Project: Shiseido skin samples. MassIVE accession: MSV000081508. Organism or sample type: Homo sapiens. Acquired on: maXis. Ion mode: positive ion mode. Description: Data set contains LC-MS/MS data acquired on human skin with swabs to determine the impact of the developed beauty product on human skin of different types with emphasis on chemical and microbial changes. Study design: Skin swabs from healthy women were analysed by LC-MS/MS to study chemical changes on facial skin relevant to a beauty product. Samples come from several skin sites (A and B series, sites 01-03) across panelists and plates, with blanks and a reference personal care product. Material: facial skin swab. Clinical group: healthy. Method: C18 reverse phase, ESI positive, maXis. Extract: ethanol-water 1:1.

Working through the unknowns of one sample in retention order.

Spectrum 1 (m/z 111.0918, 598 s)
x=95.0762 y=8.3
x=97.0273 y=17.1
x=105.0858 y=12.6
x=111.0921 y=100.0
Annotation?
Ion formula probably C6H11N2+.

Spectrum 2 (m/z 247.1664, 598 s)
x=124.0872 y=100.0 (C6H10N3+ loss of C6H9N3)
x=161.8945 y=5.7
x=170.9162 y=4.1
x=189.1187 y=5.2
x=200.9613 y=7.1
x=202.9080 y=4.5
x=219.9444 y=4.8
x=226.9389 y=5.2
x=231.9256 y=6.2
x=247.1659 y=43.5 (C12H19N6+ precursor)
What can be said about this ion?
Ion formula probably C12H19N6+. A better scan would help confirm this. Estimated probability 0.86.

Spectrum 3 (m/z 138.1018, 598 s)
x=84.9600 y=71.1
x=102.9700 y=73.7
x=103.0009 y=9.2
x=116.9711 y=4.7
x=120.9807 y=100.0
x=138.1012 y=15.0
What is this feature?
Likely inorganic or metal-containing ion. Estimated probability 0.80.

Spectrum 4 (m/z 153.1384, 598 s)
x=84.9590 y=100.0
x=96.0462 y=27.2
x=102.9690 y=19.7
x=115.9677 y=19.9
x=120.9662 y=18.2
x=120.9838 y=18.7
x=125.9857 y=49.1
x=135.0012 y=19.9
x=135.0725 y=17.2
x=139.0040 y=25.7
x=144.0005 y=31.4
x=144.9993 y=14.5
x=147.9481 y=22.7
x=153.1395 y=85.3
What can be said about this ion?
Ion formula probably C9H17N2+. A better scan would help confirm this. Much of the strong signal is not assigned to this ion.

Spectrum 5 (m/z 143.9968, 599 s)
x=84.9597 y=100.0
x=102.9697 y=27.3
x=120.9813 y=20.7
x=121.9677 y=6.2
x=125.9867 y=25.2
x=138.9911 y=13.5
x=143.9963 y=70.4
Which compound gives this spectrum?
Likely inorganic or metal-containing ion. Estimated probability 0.80.

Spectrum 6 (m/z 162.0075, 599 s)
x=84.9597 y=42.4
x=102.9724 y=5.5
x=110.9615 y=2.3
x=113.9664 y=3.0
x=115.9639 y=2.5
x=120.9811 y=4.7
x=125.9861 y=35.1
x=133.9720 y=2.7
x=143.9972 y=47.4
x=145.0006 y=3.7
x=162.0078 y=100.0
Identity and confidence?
Likely inorganic or metal-containing ion. Estimated probability 0.80.

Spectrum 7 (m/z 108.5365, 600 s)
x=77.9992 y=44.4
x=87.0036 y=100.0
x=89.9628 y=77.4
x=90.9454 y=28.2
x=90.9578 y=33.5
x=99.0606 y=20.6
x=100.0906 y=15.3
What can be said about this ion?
Likely inorganic or metal-containing ion. A better scan would help confirm this. Estimated probability 0.78.

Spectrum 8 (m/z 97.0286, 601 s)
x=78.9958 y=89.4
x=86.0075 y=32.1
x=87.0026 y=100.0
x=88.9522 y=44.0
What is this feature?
Ion formula probably C5H5O2+. A better scan would help confirm this. Much of the strong signal is not assigned to this ion.
